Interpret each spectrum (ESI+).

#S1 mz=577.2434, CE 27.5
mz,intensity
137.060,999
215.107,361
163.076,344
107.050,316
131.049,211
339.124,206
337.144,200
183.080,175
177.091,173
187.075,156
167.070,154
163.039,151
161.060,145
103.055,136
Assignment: Tentative composition C33H37O9+. (p = 0.59).
Peak formulas, by exact mass: 103.055: C8H7+; 107.050: C7H7O+; 131.049: C9H7O+; 137.060: C8H9O2+; 161.060: C10H9O2+; 163.039: C9H7O3+; 163.076: C10H11O2+; 167.070: C9H11O3+; 177.091: C11H13O2+; 183.080: C13H11O+; 187.075: C12H11O2+; 215.107: C14H15O2+; 337.144: C21H21O4+; 339.124: C20H19O5+

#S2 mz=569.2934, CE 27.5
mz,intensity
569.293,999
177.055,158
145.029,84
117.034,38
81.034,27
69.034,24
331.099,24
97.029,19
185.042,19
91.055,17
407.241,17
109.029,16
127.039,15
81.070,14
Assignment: Tentative composition C27H46NaO11+. This spectrum alone may not be enough to confirm it. (p = 0.50).
Peak formulas, by exact mass: 69.034: C4H5O+; 81.034: C5H5O+; 81.070: C6H9+; 91.055: C7H7+; 97.029: C5H5O2+; 109.029: C6H5O2+; 117.034: C8H5O+; 127.039: C6H7O3+; 145.029: C9H5O2+; 177.055: C10H9O3+; 185.042: C6H10NaO5+; 407.241: C21H36NaO6+; 569.293: precursor

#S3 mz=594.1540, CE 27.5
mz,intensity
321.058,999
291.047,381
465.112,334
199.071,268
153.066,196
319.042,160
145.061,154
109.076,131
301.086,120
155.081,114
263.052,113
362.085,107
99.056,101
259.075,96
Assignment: Losses from the precursor: C5H7NO3 to 465.112. By mass alone: 153.066 C7H9N2O2+, 145.061 C5H9N2O3+, 109.076 C6H9N2+, 99.056 C4H7N2O+. Formula candidates: C21H24N9O12+, score 0.13. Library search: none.

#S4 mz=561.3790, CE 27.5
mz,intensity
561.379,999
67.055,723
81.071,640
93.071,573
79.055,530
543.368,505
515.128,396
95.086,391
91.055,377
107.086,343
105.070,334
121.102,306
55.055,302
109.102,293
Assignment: C33H53O7+; most likely C33H52O7 as [M+H]+. No structure assigned. (p = 0.74).
Peak formulas, by exact mass: 55.055: C4H7+; 67.055: C5H7+; 79.055: C6H7+; 81.071: C6H9+; 91.055: C7H7+; 93.071: C7H9+; 95.086: C7H11+; 105.070: C8H9+; 107.086: C8H11+; 109.102: C8H13+; 121.102: C9H13+; 543.368: C33H51O6+; 561.379: precursor

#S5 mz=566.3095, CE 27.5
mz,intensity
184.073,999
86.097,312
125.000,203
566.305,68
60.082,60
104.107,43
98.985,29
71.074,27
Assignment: Formula candidates: C26H49NO10P+, score 0.62; C31H45NNaO7+, score 0.33. If right, neutral C26H48NO10P, [M+H]+. If C26H49NO10P+: assigned ions: 184.073 C5H15NO4P+, 125.000 C2H6O4P+, 104.107 C5H14NO+, 86.097 C5H12N+, 60.082 C3H10N+. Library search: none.

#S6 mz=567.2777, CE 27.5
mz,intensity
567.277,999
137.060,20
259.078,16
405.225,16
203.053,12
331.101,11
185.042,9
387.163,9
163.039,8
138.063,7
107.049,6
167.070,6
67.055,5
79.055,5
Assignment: Tentative composition C27H44NaO11+. (p = 0.76).
Peak formulas, by exact mass: 67.055: C5H7+; 79.055: C6H7+; 107.049: C7H7O+; 137.060: C8H9O2+; 163.039: C9H7O3+; 167.070: C9H11O3+; 185.042: C6H10NaO5+; 203.053: C6H12NaO6+; 331.101: C12H20NaO9+; 387.163: C16H28NaO9+; 405.225: C21H34NaO6+; 567.277: precursor

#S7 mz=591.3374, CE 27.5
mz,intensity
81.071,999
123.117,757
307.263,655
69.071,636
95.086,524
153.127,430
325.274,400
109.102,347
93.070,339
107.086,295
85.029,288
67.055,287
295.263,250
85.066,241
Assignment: Formula candidates: C29H51O12+, score 0.69. If right, neutral C29H50O12, [M+H]+. If C29H51O12+: main product ions: 325.274 C20H37O3+, 307.263 C20H35O2+, 295.263 C19H35O2+, 153.127 C10H17O+, 123.117 C9H15+, 109.102 C8H13+, 107.086 C8H11+, 95.086 C7H11+, 93.070 C7H9+, 85.066 C5H9O+, 85.029 C4H5O2+, 81.071 C6H9+, 69.071 C5H9+, 67.055 C5H7+. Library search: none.

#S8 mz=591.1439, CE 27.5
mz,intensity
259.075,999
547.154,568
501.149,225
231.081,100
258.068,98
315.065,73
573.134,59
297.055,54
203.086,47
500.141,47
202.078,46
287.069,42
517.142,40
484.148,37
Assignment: Tentative composition C38H23O7+. (p = 0.79).
Peak formulas, by exact mass: 203.086: C16H11+; 231.081: C17H11O+; 259.075: C18H11O2+; 315.065: C20H11O4+; 501.149: C36H21O3+; 547.154: C37H23O5+; 573.134: C38H21O6+
Possible structures for C38H22O7 [M+H]+ (probability): 19% O=C1c2c(-c3ccc(O)cc3)ccc3ccc4c(c23)C2C3c5c(ccc6ccc(-c7ccccc7)c(c56)C(=O)C3(O)O4)OC12O; 3% O=C1c2c(-c3ccccc3)ccc3ccc4c(c23)C2C3c5c(ccc6cc(O)c(-c7ccccc7)c(c56)C(=O)C3(O)O4)OC12O (in silico); 78% not listed

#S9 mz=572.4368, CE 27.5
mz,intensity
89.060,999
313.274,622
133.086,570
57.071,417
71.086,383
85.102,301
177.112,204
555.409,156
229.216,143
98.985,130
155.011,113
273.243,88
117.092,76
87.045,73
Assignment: [M+NH4]+ of C28H58O10; a weak lead is CCCCCCCCCCOCCOCCOCCOCCOCCOCCOCCOCCOCCO or something close to it. Likely class: Organooxygen compounds. (p = 0.51).
Peak formulas, by exact mass: 57.071: C4H9+; 71.086: C5H11+; 85.102: C6H13+; 87.045: C4H7O2+; 89.060: C4H9O2+; 117.092: C6H13O2+; 133.086: C6H13O3+; 177.112: C8H17O4+; 229.216: C14H29O2+; 273.243: C16H33O3+; 313.274: C19H37O3+
Possible structures for C28H58O10 [M+NH4]+ (probability): 51% CCCCCCCCCCOCCOCCOCCOCCOCCOCCOCCOCCOCCO; 4% CC(C)CCCCCCCOCCOCCOCCOCCOCCOCCOCCOCCOCCO; 45% not listed

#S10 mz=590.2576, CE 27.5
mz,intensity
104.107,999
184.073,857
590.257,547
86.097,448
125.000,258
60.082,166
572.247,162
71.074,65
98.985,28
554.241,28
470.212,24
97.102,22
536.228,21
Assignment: Losses from the precursor: H2O to 572.247. Formula candidates: C28H41NNaO11+, score 0.85. If right, neutral C28H41NO11, [M+Na]+. If C28H41NNaO11+: fragments: 572.247 C28H39NNaO10+, 184.073 C10H11NNaO+, 104.107 C5H14NO+, 86.097 C5H12N+, 60.082 C3H10N+. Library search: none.

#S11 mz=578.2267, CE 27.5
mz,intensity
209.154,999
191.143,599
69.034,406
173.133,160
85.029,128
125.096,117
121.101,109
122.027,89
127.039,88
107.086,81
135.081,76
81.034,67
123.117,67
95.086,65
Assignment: By mass alone: 173.133 C13H17+, 135.081 C9H11O+, 127.039 C6H7O3+, 125.096 C8H13O+, 123.117 C9H15+, 121.101 C9H13+, 107.086 C8H11+, 95.086 C7H11+, 85.029 C4H5O2+, 81.034 C5H5O+. Formula: undetermined. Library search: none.

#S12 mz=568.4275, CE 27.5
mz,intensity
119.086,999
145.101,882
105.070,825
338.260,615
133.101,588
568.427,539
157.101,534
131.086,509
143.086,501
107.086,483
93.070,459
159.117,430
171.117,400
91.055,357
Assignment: By mass alone: 171.117 C13H15+, 159.117 C12H15+, 157.101 C12H13+, 145.101 C11H13+, 143.086 C11H11+, 133.101 C10H13+, 131.086 C10H11+, 119.086 C9H11+, 107.086 C8H11+, 105.070 C8H9+, 93.070 C7H9+, 91.055 C7H7+. Possible markers: 91.055 (benzyl or tropylium). Formula candidates: C36H59NO2P+, score 0.14. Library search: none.

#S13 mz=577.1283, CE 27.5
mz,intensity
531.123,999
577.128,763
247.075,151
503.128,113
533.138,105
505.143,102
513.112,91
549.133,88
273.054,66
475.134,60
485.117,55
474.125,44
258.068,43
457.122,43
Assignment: Losses from the precursor: CO2 to 533.138, CH2O2 to 531.123, C2H2O3 to 503.128. Formula: undetermined. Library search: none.

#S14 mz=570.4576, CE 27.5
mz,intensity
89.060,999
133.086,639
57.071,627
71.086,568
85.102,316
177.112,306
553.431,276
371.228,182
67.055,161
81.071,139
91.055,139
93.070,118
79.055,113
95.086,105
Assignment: [M+NH4]+ of C29H60O9; a weak lead is CCCCCCCCCCCCCOCCOCCOCCOCCOCCOCCOCCOCCO or something close to it. Likely class: Organooxygen compounds. (p = 0.52).
Peak formulas, by exact mass: 57.071: C4H9+; 67.055: C5H7+; 71.086: C5H11+; 79.055: C6H7+; 81.071: C6H9+; 85.102: C6H13+; 89.060: C4H9O2+; 91.055: C7H7+; 93.070: C7H9+; 95.086: C7H11+; 133.086: C6H13O3+; 177.112: C8H17O4+; 371.228: C16H35O9+; 553.431: C29H61O9+
Possible structures for C29H60O9 [M+NH4]+ (probability): 41% CCCCCCCCCCCCCOCCOCCOCCOCCOCCOCCOCCOCCO; 10% CC(C)CCCCCCCCCCOCCOCCOCCOCCOCCOCCOCCOCCO; 49% not listed

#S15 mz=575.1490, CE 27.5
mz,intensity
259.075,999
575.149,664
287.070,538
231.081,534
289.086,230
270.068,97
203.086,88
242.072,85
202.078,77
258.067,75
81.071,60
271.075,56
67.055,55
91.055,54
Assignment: C38H23O6+; most likely C38H22O6 as [M+H]+. No structure assigned. (p = 0.88).
Peak formulas, by exact mass: 91.055: C7H7+; 203.086: C16H11+; 231.081: C17H11O+; 259.075: C18H11O2+; 271.075: C19H11O2+; 287.070: C19H11O3+; 289.086: C19H13O3+; 575.149: precursor
Possible structures for C38H22O6 [M+H]+ (probability): 12% O=C1C(O)=C(C2=C(O)C(=O)c3c(-c4ccc(O)cc4)ccc4cccc2c34)c2cccc3ccc(-c4ccc(O)cc4)c1c23; 10% O=C1c2c(-c3ccccc3)ccc3ccc4c(c23)C2C3c5c(ccc6ccc(-c7ccccc7)c(c56)C(=O)C3(O)O4)OC12O; 78% not listed

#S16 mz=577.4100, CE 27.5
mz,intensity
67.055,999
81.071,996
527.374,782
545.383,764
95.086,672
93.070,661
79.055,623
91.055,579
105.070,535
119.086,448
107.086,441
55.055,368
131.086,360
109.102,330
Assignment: C34H57O7+; most likely C34H56O7 as [M+H]+. No structure assigned. (p = 0.76).
Peak formulas, by exact mass: 55.055: C4H7+; 67.055: C5H7+; 79.055: C6H7+; 81.071: C6H9+; 91.055: C7H7+; 93.070: C7H9+; 95.086: C7H11+; 105.070: C8H9+; 107.086: C8H11+; 109.102: C8H13+; 119.086: C9H11+; 131.086: C10H11+; 527.374: C33H51O5+; 545.383: C33H53O6+

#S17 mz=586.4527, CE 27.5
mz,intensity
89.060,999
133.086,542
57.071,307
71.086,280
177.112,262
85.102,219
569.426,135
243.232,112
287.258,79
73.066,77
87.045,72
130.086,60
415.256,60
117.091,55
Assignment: [M+NH4]+ of C29H60O10; a weak lead is CCCCCCCCCCCOCCOCCOCCOCCOCCOCCOCCOCCOCCO or something close to it. (p = 0.62).
Peak formulas, by exact mass: 57.071: C4H9+; 71.086: C5H11+; 73.066: C4H9O+; 85.102: C6H13+; 87.045: C4H7O2+; 89.060: C4H9O2+; 117.091: C6H13O2+; 133.086: C6H13O3+; 177.112: C8H17O4+; 243.232: C15H31O2+; 287.258: C17H35O3+; 415.256: C18H39O10+; 569.426: C29H61O10+
Possible structures for C29H60O10 [M+NH4]+ (probability): 62% CCCCCCCCCCCOCCOCCOCCOCCOCCOCCOCCOCCOCCO; 38% not listed

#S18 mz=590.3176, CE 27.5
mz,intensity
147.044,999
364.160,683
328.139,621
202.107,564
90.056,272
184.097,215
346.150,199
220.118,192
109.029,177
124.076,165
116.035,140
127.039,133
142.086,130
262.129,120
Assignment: C28H48NO12+; most likely C28H47NO12 as [M+H]+. No structure assigned. (p = 0.71).
Peak formulas, by exact mass: 90.056: C3H8NO2+; 109.029: C6H5O2+; 116.035: C4H6NO3+; 124.076: C7H10NO+; 127.039: C6H7O3+; 142.086: C7H12NO2+; 147.044: C9H7O2+; 184.097: C9H14NO3+; 202.107: C9H16NO4+; 220.118: C9H18NO5+; 262.129: C11H20NO6+; 328.139: C15H22NO7+; 346.150: C15H24NO8+; 364.160: C15H26NO9+

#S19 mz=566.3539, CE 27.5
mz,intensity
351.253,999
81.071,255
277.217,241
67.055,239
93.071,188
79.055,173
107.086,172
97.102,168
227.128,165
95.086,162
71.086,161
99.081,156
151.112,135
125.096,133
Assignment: C27H52NO11+; most likely C27H48O11 as [M+NH4]+. No structure assigned. (p = 0.92).
Peak formulas, by exact mass: 67.055: C5H7+; 71.086: C5H11+; 79.055: C6H7+; 81.071: C6H9+; 93.071: C7H9+; 95.086: C7H11+; 97.102: C7H13+; 99.081: C6H11O+; 107.086: C8H11+; 125.096: C8H13O+; 151.112: C10H15O+; 227.128: C12H19O4+; 277.217: C18H29O2+

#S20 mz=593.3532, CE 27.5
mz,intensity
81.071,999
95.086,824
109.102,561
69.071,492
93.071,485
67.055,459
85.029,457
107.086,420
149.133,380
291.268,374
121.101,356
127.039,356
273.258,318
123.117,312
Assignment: Tentative composition C29H53O12+. (p = 0.78).
Peak formulas, by exact mass: 67.055: C5H7+; 69.071: C5H9+; 81.071: C6H9+; 85.029: C4H5O2+; 93.071: C7H9+; 95.086: C7H11+; 107.086: C8H11+; 109.102: C8H13+; 121.101: C9H13+; 123.117: C9H15+; 127.039: C6H7O3+; 149.133: C11H17+; 273.258: C20H33+; 291.268: C20H35O+

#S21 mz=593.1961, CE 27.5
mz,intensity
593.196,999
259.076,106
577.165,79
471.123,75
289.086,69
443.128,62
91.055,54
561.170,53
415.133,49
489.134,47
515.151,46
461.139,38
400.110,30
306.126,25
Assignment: Losses from the precursor: CH4O to 561.170, C6H6 to 515.151. By mass alone: 91.055 C7H7+. Possible markers: 91.055 (benzyl or tropylium). Formula candidates: C39H29O6+, score 0.39. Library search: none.

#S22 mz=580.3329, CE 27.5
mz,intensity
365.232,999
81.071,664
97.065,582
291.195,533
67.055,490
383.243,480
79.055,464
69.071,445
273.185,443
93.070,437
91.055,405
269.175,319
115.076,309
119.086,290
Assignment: C27H50NO12+; most likely C27H46O12 as [M+NH4]+. No structure assigned. (p = 0.96).
Peak formulas, by exact mass: 67.055: C5H7+; 69.071: C5H9+; 79.055: C6H7+; 81.071: C6H9+; 91.055: C7H7+; 93.070: C7H9+; 97.065: C6H9O+; 115.076: C6H11O2+; 119.086: C9H11+; 269.175: C15H25O4+; 273.185: C18H25O2+; 291.195: C18H27O3+; 383.243: C21H35O6+

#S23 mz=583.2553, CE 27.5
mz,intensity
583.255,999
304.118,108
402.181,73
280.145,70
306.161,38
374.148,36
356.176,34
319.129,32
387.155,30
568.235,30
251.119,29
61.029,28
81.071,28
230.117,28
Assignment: Tentative composition C33H35N4O6+. (p = 0.57).
Peak formulas, by exact mass: 61.029: C2H5O2+; 81.071: C6H9+; 230.117: C12H14N4O+•; 251.119: C16H15N2O+; 280.145: C17H18N3O+; 304.118: C16H18NO5+; 306.161: C19H20N3O+; 319.129: C16H19N2O5+; 356.176: C23H22N3O+; 374.148: C19H22N2O6+•; 387.155: C20H23N2O6+; 402.181: C24H24N3O3+; 568.235: C32H32N4O6+•; 583.255: precursor

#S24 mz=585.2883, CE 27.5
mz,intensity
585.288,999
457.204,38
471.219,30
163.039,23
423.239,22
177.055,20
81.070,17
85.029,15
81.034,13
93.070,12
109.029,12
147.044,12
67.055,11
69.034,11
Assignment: By mass alone: 109.029 C6H5O2+, 93.070 C7H9+, 85.029 C4H5O2+, 81.070 C6H9+, 81.034 C5H5O+. Formula: undetermined. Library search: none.

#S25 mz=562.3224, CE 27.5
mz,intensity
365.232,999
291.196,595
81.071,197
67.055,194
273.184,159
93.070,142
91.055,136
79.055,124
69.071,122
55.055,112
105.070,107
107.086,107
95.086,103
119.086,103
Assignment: C27H48NO11+; most likely C27H44O11 as [M+NH4]+. No structure assigned. (p = 0.86).
Peak formulas, by exact mass: 55.055: C4H7+; 67.055: C5H7+; 69.071: C5H9+; 79.055: C6H7+; 81.071: C6H9+; 91.055: C7H7+; 93.070: C7H9+; 95.086: C7H11+; 105.070: C8H9+; 107.086: C8H11+; 119.086: C9H11+; 291.196: C18H27O3+; 365.232: C21H33O5+

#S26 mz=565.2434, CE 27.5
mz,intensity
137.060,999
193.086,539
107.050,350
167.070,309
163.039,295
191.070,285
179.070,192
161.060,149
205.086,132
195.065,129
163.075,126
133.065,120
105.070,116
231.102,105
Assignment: Tentative composition C32H37O9+. (p = 0.63).
Peak formulas, by exact mass: 105.070: C8H9+; 107.050: C7H7O+; 133.065: C9H9O+; 137.060: C8H9O2+; 161.060: C10H9O2+; 163.039: C9H7O3+; 163.075: C10H11O2+; 167.070: C9H11O3+; 179.070: C10H11O3+; 191.070: C11H11O3+; 193.086: C11H13O3+; 195.065: C10H11O4+; 205.086: C12H13O3+; 231.102: C14H15O3+

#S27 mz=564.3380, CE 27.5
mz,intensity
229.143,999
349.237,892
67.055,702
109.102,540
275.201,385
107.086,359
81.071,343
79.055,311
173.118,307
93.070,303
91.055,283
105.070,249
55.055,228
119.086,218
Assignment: Tentative composition C27H50NO11+. (p = 0.81).
Peak formulas, by exact mass: 55.055: C4H7+; 67.055: C5H7+; 79.055: C6H7+; 81.071: C6H9+; 91.055: C7H7+; 93.070: C7H9+; 105.070: C8H9+; 107.086: C8H11+; 109.102: C8H13+; 119.086: C9H11+; 173.118: C9H17O3+; 229.143: C12H21O4+; 275.201: C18H27O2+

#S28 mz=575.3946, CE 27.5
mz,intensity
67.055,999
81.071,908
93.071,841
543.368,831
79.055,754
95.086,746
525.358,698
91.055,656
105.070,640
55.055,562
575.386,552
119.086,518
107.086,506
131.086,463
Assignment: C34H55O7+; most likely C34H54O7 as [M+H]+. No structure assigned. (p = 0.76).
Peak formulas, by exact mass: 55.055: C4H7+; 67.055: C5H7+; 79.055: C6H7+; 81.071: C6H9+; 91.055: C7H7+; 93.071: C7H9+; 95.086: C7H11+; 105.070: C8H9+; 107.086: C8H11+; 119.086: C9H11+; 131.086: C10H11+; 525.358: C33H49O5+; 543.368: C33H51O6+

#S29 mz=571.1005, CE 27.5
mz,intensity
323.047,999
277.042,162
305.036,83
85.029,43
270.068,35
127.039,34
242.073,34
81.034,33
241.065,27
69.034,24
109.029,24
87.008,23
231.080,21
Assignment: Formula candidates: C27H24O12P+, score 0.19; C17H23N4O18+, score 0.14. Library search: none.

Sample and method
Study organism: Musa balbisiana
Mass spectrometer: Q Exactive
Data set: Reference metabolome of Musa balbisiana, several tissues, redundant spectra removed
